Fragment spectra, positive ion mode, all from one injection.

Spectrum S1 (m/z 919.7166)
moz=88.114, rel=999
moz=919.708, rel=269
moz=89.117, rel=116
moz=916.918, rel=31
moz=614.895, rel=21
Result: Composition C57H100KO6+; not identified further. Another ion of the same compound would help confirm this. RT 10.3 min.

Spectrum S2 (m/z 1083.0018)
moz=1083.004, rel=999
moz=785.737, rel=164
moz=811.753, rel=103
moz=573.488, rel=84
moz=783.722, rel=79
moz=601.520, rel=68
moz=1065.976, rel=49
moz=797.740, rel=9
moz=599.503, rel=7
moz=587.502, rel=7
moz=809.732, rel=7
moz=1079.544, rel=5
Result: Ion formula probably C70H132NO6+. (p = 0.58). RT 12.1 min.
Assigned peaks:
  599.503 = C39H67O4+
  601.520 = C39H69O4+
  783.722 = C52H95O4+
  785.737 = C52H97O4+
  797.740 = C53H97O4+
  811.753 = C54H99O4+
  1065.976 = C70H129O6+
  1083.004 = C70H132NO6+ precursor

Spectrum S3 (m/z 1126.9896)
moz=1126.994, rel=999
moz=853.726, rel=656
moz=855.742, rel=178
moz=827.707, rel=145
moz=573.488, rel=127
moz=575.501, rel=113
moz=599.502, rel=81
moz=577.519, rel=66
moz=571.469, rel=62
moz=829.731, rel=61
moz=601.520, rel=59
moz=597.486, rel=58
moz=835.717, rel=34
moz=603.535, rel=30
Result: Ion formula probably C71H132NO8+. (p = 0.67). RT 11.0 min.
Assigned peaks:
  827.707 = C52H93NO6+•
  829.731 = C53H97O6+
  853.726 = C55H97O6+
  855.742 = C55H99O6+
  1126.994 = C71H132NO8+ precursor

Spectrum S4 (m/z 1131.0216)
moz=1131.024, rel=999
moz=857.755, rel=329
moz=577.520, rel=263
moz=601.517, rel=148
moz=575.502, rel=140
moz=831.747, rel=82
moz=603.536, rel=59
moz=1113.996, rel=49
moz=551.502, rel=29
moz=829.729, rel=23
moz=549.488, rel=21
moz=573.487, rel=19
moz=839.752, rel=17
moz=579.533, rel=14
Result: Ion C71H136NO8+, likely [M+NH4]+ of C71H132O8; structure open. RT 11.3 min.

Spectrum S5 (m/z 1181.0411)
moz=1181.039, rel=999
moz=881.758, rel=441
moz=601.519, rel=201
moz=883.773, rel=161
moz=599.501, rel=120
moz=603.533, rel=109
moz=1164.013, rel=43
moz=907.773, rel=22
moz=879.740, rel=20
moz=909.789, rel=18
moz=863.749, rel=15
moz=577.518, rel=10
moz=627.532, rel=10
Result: Ion formula probably C75H138NO8+. (p = 0.65). RT 11.2 min.
Assigned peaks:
  879.740 = C57H99O6+
  881.758 = C57H101O6+
  883.773 = C57H103O6+
  907.773 = C59H103O6+
  909.789 = C59H105O6+
  1164.013 = C75H135O8+
  1181.039 = C75H138NO8+ precursor

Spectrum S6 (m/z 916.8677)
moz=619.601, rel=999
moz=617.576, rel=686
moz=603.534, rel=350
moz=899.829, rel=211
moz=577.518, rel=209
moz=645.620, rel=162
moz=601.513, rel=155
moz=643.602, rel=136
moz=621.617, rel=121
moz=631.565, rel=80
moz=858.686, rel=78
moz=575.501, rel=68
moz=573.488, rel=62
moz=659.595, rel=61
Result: Ion formula probably C59H114NO5+. (p = 0.89). RT 11.3 min.
Assigned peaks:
  575.501 = C37H67O4+
  577.518 = C37H69O4+
  603.534 = C39H71O4+
  617.576 = C40H75NO3+•
  619.601 = C41H79O3+
  621.617 = C41H81O3+
  631.565 = C41H75O4+
  643.602 = C43H79O3+
  645.620 = C43H81O3+
  659.595 = C43H79O4+

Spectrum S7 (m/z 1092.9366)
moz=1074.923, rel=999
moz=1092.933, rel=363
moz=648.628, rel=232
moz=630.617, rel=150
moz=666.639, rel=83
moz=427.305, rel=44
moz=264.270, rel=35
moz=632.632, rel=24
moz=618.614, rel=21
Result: Ion C66H126NO10+, likely [M+H]+ of C66H125NO10; structure open. Likely class: Sphingolipids. (p = 0.99). RT 9.9 min.
Candidates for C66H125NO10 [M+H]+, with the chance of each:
  CCCCCCC=CCCCCCCCCCC(=O)OC1C(OCC(NC(=O)C(O)CCCCCCCCCCCCCCCCCCCCCC)C(O)C=CCCCCCCCCCCCCC)OC(CO)C(O)C1O (0.15)
  none of these (0.85)
Assigned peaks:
  427.305 = C24H43O6+
  630.617 = C42H80NO2+
  648.628 = C42H82NO3+
  666.639 = C42H84NO4+
  1074.923 = C66H124NO9+
  1092.933 = C66H126NO10+ precursor

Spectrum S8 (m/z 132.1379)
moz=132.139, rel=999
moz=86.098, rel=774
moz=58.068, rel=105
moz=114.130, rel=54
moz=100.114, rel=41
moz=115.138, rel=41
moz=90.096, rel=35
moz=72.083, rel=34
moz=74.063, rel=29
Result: Composition C7H18NO+; not identified further. This scan alone may not settle the call. RT 11.1 min.

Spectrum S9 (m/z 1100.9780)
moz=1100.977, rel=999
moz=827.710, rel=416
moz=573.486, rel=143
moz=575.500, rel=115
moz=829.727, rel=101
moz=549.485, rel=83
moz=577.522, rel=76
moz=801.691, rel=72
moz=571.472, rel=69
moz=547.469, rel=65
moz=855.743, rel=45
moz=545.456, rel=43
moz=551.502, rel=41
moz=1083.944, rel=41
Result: Ion formula probably C69H130NO8+. (p = 0.59). RT 11.0 min.
Candidates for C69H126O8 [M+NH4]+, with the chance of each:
  CCCC=CCC=CCCCCCCCC(=O)OC(COC(=O)CCCCCCCC=CCCCCCC)COC(=O)CCCCCC(CCCCCCCCCCC)OC(=O)CCCCCCCCCCCCCCC (in silico) (0.07)
  CCCC=CCC=CCCCCCCCC(=O)OC(COC(=O)CCCCCCCC=CCCCCCC)COC(=O)CCCCCCCC(CCCCCCCCC)OC(=O)CCCCCCCCCCCCCCC (in silico) (0.03)
  none of these (0.90)
Assigned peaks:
  801.691 = C50H91NO6+•
  827.710 = C53H95O6+
  829.727 = C53H97O6+
  855.743 = C55H99O6+
  1100.977 = C69H130NO8+ precursor

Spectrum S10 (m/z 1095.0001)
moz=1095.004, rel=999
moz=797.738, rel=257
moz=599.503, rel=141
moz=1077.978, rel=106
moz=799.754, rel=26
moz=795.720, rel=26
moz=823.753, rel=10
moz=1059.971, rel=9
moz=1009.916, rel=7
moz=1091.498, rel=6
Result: Ion formula probably C71H132NO6+. RT 12.0 min.
Assigned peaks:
  795.720 = C53H95O4+
  797.738 = C53H97O4+
  799.754 = C53H99O4+
  823.753 = C55H99O4+
  1077.978 = C71H129O6+
  1095.004 = C71H132NO6+ precursor

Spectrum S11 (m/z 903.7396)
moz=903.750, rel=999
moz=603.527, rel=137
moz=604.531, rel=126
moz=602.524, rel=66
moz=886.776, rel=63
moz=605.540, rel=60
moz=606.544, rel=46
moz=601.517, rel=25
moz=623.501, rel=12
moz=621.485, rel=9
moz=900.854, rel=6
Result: Ion formula probably C57H100NaO6+. This spectrum alone may not be enough to confirm it. RT 10.3 min.

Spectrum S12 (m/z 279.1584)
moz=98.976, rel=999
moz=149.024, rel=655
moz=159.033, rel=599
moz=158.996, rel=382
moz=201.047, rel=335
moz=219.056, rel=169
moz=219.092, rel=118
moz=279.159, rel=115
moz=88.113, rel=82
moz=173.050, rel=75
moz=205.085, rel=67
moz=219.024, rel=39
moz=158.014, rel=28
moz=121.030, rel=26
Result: Probably not a sample metabolite as such: calcium adduct ion, CaC10H27N2O4+. (p = 0.73). RT 11.4 min.

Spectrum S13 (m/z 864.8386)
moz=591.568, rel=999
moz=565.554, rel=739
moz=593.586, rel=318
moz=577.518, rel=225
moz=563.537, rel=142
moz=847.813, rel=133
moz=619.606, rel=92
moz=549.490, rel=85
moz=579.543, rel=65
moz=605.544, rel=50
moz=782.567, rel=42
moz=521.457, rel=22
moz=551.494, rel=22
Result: Ion formula probably C55H110NO5+. This scan alone may not settle the call. (p = 0.79). RT 11.2 min.
Assigned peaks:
  563.537 = C37H71O3+
  565.554 = C37H73O3+
  593.586 = C39H77O3+
  619.606 = C41H79O3+
  847.813 = C55H107O5+

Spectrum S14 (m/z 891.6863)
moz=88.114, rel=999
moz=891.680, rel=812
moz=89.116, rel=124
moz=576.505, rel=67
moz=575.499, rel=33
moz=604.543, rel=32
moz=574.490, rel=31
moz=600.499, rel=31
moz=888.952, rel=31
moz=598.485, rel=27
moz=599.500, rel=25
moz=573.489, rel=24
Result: Composition C55H96KO6+; not identified further. Another ion of the same compound would help confirm this. RT 10.0 min.

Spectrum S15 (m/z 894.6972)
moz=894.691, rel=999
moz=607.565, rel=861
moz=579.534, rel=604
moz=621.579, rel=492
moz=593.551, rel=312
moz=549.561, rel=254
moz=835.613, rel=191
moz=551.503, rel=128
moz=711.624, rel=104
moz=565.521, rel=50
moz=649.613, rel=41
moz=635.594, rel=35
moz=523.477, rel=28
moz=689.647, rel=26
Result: Probably PC 42:1, C50H98NO8P, as [M+Na]+. (p = 0.73). RT 11.1 min.
Assigned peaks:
  549.561 = C37H73O2+
  894.691 = C50H98NNaO8P+ precursor

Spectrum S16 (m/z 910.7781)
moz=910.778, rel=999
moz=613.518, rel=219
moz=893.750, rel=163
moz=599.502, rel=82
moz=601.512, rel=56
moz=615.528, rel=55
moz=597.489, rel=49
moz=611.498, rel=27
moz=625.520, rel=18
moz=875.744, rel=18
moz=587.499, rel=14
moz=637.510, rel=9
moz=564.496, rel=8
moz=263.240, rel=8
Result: Losses from the precursor: NH3 to 893.750. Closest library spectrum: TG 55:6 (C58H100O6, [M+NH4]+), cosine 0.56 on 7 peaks; too weak to name it. RT 10.1 min.

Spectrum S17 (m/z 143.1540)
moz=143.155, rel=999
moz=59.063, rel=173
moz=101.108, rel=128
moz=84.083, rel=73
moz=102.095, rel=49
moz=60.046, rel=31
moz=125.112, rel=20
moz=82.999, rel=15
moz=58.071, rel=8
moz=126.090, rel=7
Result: Ion formula probably C8H19N2+. Another ion of the same compound would help confirm this. RT 11.4 min.

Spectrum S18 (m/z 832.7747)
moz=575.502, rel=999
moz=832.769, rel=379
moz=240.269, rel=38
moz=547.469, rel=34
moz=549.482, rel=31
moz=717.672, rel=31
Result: Ion C53H102NO5+, likely [M+NH4]+ of C53H98O5; structure open. (p = 0.87). RT 10.7 min.
Assigned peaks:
  575.502 = C37H67O4+
  832.769 = C53H102NO5+ precursor

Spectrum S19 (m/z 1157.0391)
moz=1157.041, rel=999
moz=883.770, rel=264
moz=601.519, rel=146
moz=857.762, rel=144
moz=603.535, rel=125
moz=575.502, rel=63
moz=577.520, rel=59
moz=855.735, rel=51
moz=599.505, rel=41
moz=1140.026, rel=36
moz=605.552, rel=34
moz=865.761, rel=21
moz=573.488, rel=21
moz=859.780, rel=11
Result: Composition C73H138NO8+; not identified further. RT 11.4 min.

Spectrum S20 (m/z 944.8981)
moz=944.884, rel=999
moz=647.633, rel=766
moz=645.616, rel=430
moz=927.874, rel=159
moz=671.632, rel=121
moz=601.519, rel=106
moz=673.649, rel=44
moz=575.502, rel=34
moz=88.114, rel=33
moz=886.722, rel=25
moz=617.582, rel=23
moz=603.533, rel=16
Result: Ion formula probably C61H118NO5+. RT 11.5 min.
Assigned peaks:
  575.502 = C37H67O4+
  645.616 = C43H81O3+
  647.633 = C43H83O3+
  671.632 = C45H83O3+
  673.649 = C45H85O3+
  927.874 = C61H115O5+

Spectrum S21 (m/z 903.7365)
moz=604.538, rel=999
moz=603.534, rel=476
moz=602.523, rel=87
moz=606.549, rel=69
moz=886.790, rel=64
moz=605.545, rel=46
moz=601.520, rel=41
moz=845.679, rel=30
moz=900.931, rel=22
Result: Ion formula probably C57H100NaO6+. RT 11.4 min.
Assigned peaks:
  605.545 = C37H74NaO4+

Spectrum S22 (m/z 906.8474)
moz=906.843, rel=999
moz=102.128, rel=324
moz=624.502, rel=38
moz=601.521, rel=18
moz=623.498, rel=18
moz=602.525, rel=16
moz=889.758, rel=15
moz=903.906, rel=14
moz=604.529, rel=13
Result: Ion formula probably C57H112NO6+. This scan alone may not settle the call. (p = 0.83). RT 10.3 min.

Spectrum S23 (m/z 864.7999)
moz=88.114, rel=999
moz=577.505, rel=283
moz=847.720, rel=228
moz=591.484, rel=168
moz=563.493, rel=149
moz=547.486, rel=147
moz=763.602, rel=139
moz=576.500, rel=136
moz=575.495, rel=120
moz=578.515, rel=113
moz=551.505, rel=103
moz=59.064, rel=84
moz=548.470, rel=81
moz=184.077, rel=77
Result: Ion formula probably C54H106NO6+. RT 10.1 min.

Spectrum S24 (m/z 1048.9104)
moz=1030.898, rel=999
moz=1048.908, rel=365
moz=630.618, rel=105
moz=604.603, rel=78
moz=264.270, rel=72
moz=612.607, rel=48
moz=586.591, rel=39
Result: Ion formula probably C64H122NO9+. Likely class: Sphingolipids. (p = 0.89). RT 9.8 min.
Assigned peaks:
  264.270 = C18H34N+
  604.603 = C40H78NO2+
  612.607 = C42H78NO+
  630.618 = C42H80NO2+
  1030.898 = C64H120NO8+
  1048.908 = C64H122NO9+ precursor

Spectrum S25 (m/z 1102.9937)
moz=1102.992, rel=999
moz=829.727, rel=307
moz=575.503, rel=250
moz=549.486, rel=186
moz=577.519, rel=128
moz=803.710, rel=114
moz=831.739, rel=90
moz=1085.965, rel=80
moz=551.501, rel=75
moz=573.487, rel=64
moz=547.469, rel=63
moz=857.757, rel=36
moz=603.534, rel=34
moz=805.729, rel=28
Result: Ion formula probably C69H132NO8+. RT 11.0 min.

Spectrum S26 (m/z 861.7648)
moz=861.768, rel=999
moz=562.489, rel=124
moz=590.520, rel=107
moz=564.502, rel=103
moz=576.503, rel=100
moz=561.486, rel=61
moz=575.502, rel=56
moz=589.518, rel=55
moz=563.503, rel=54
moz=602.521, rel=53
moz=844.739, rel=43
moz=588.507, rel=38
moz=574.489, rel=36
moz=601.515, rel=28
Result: Losses from the precursor: NH3 to 844.739. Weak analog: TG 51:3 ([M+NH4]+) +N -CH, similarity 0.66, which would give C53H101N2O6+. RT 10.1 min.

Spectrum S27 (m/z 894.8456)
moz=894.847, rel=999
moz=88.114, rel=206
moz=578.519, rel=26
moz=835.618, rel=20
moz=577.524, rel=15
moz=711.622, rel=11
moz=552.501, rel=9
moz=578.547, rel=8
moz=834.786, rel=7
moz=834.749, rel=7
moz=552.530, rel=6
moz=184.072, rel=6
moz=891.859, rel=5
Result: Ion formula probably C56H112NO6+. This scan alone may not settle the call. RT 10.5 min.

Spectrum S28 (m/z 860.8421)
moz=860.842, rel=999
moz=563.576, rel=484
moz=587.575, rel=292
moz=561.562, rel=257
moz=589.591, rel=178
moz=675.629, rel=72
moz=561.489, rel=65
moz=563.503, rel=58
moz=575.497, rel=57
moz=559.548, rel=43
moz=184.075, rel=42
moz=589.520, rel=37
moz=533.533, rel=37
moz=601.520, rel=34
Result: Ion formula probably C56H110NO4+. (p = 0.52). RT 11.4 min.
Assigned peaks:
  533.533 = C36H69O2+
  559.548 = C38H71O2+
  561.562 = C38H73O2+
  563.503 = C36H67O4+
  563.576 = C38H75O2+
  587.575 = C40H75O2+
  589.591 = C40H77O2+
  675.629 = C44H83O4+
  860.842 = C56H110NO4+ precursor

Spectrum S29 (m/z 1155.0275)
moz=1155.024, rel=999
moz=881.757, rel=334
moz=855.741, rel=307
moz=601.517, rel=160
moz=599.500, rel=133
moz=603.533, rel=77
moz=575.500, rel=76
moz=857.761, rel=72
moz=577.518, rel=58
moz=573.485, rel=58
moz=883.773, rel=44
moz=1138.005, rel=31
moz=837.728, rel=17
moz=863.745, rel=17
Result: [M+NH4]+ of C73H132O8; a weak lead is CCCCCC=CCC=CCCCCCCCC(=O)OCC(COC(=O)CCCCCCCC=CCC=CCCCCC)OC(=O)CCCCCC(CCCCCCCCCCC)OC(=O)CCCCCCCCCCCCCCC or something close to it. Likely class: Glycerolipids. (p = 0.53). RT 11.2 min.
Candidates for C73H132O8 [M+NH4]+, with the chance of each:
  CCCCCC=CCC=CCCCCCCCC(=O)OCC(COC(=O)CCCCCCCC=CCC=CCCCCC)OC(=O)CCCCCCCC(CCCCCCCCC)OC(=O)CCCCCCCCCCCCCCC (0.22)
  CCCCCC=CCC=CCCCCCCCC(=O)OCC(COC(=O)CCCCCCCC=CCC=CCCCCC)OC(=O)CCCCCC(CCCCCCCCCCC)OC(=O)CCCCCCCCCCCCCCC (0.18)
  CCCCCC=CCC=CCCCCCCCC(=O)OCC(COC(=O)CCCCCCCC=CCC=CCCCCC)OC(=O)CCCC(CCCCCCCCCCCCC)OC(=O)CCCCCCCCCCCCCCC (0.13)
  none of these (0.47)
Assigned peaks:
  855.741 = C55H99O6+
  857.761 = C55H101O6+
  881.757 = C57H101O6+
  883.773 = C57H103O6+
  1138.005 = C73H133O8+
  1155.024 = C73H136NO8+ precursor

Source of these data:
Sample origin: Mus musculus
Enos background: +/+
Health: control
Material: sciatic nerve
Genotype: db/m
Title: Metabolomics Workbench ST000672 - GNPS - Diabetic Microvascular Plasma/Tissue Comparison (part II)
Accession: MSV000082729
